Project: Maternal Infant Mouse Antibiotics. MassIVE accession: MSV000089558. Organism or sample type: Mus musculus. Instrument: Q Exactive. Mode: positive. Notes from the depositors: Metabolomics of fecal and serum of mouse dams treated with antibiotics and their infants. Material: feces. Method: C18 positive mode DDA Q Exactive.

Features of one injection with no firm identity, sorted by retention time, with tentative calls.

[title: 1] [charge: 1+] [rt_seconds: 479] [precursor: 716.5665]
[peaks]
Peak: 265.2726 / 24; Peak: 264.2689 / 100 = C18H34N+; Peak: 252.2688 / 20 = C17H34N+; Peak: 95.0856 / 13 = C7H11+; Peak: 81.0701 / 12 = C6H9+; Peak: 69.0703 / 10 = C5H9+; Peak: 67.0546 / 10 = C5H7+; Peak: 60.0449 / 13 = C2H6NO+
Peak: 59.0497 / 32 = C3H7O+; Peak: 57.0340 / 11 = C3H5O+
END
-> C40H78NO9+; most likely C40H77NO9 as [M+H]+. No structure assigned. Class: Sphingolipids.

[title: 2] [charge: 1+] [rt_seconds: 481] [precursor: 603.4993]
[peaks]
Peak: 263.1647 / 87 = C16H23O3+; Peak: 207.1018 / 88 = C12H15O3+; Peak: 177.1276 / 100 = C12H17O+; Peak: 163.0756 / 14 = C10H11O2+; Peak: 121.0649 / 15 = C8H9O+; Peak: 109.1015 / 12 = C8H13+; Peak: 95.0857 / 29 = C7H11+; Peak: 87.0442 / 56 = C4H7O2+
Peak: 81.0702 / 16 = C6H9+; Peak: 67.0546 / 12 = C5H7+
END
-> Ion formula probably C38H67O5+. Another ion of the same compound would help confirm this.

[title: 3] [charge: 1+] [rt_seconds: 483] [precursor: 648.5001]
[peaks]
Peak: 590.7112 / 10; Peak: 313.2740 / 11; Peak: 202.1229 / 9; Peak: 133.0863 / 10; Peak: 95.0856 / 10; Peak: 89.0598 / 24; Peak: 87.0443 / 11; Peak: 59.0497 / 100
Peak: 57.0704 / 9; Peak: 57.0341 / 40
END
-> By mass alone: 95.0856 C7H11+, 89.0598 C4H9O2+, 87.0443 C4H7O2+, 59.0497 C3H7O+, 57.0704 C4H9+, 57.0341 C3H5O+. Commonly read as 89.0598 (polyethylene glycol unit), though other structures fit. No formula scored well. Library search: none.

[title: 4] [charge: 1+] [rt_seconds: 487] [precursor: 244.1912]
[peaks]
Peak: 227.1841 / 15; Peak: 226.1805 / 100 = C13H24NO2+; Peak: 221.0350 / 19; Peak: 220.9982 / 12; Peak: 208.1700 / 16 = C13H22NO+; Peak: 180.1749 / 27 = C12H22N+; Peak: 177.0088 / 12; Peak: 167.9938 / 39
Peak: 163.1482 / 11 = C12H19+; Peak: 81.0702 / 12 = C6H9+
END
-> Tentatively N-Undecanoylglycine, CCCCCCCCCCC(=O)NCC(=O)O or a related isomer (C13H25NO3, [M+H]+).
Ranked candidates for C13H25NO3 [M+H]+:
  N-Undecanoylglycine, CCCCCCCCCCC(=O)NCC(=O)O, p=0.51
  not listed, p=0.49

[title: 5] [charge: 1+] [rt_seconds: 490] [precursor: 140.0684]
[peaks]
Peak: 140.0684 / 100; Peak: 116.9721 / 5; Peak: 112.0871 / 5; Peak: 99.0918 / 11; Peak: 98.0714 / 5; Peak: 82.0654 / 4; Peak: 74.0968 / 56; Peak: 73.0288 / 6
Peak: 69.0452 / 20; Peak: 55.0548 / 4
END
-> By mass alone: 98.0714 C4H8N3+, 73.0288 C3H5O2+, 69.0452 C3H5N2+. No formula scored well. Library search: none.

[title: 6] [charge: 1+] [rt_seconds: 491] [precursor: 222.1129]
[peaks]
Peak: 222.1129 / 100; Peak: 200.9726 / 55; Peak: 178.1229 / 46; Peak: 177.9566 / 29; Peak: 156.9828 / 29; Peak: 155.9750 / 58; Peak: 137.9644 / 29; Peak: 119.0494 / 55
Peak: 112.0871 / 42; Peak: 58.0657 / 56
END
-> Ion formula probably C12H16NO3+.

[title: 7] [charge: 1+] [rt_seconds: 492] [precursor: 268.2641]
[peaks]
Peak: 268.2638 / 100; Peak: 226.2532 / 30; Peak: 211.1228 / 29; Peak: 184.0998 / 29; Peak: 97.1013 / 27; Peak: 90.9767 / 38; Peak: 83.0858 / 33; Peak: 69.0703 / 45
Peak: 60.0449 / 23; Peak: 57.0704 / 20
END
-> Ion formula probably C17H34NO+.

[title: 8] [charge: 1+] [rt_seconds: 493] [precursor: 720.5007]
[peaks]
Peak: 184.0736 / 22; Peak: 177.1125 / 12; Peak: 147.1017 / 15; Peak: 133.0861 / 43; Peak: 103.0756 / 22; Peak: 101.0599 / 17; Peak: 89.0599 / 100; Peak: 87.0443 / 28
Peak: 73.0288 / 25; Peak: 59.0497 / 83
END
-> By mass alone: 147.1017 C7H15O3+, 103.0756 C5H11O2+, 101.0599 C5H9O2+, 89.0599 C4H9O2+, 87.0443 C4H7O2+, 73.0288 C3H5O2+, 59.0497 C3H7O+. Commonly read as 89.0599 (polyethylene glycol unit), though other structures fit. No formula scored well. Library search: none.

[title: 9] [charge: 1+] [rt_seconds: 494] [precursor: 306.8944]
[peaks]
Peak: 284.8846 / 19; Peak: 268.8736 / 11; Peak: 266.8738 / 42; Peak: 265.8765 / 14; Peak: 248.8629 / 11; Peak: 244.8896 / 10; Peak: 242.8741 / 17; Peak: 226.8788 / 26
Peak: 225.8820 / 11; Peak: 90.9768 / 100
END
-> Likely inorganic or metal-containing ion.

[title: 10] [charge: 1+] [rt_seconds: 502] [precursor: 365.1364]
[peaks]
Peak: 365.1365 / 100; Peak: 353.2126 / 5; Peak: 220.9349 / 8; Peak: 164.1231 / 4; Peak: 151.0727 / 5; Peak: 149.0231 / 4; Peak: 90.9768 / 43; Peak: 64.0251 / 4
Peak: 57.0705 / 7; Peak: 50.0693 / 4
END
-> Ion formula probably C20H22NaO5+. Another ion of the same compound would help confirm this.

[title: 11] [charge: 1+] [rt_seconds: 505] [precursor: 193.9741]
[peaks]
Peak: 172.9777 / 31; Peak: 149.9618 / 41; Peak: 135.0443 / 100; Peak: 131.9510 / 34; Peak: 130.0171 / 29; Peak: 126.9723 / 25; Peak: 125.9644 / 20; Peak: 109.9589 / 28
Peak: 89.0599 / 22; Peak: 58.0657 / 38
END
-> Likely inorganic or metal-containing ion.

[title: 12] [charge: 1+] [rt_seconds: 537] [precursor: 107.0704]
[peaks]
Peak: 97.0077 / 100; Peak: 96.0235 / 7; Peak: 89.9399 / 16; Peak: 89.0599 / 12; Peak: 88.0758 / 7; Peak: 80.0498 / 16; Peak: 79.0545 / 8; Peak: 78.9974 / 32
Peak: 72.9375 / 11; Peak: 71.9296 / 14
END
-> Composition C4H11O3+; not identified further. Much of the strong signal is not assigned to this ion.

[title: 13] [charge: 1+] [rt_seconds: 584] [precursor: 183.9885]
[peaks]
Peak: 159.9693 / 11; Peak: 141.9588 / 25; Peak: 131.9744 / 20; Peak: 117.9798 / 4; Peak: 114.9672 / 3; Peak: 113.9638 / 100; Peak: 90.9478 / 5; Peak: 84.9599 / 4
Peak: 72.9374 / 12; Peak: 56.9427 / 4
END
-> Likely inorganic or metal-containing ion.

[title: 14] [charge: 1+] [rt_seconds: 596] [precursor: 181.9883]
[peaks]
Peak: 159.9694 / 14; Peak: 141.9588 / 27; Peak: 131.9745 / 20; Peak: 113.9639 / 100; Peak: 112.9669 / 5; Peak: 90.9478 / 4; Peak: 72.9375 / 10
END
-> Likely inorganic or metal-containing ion.
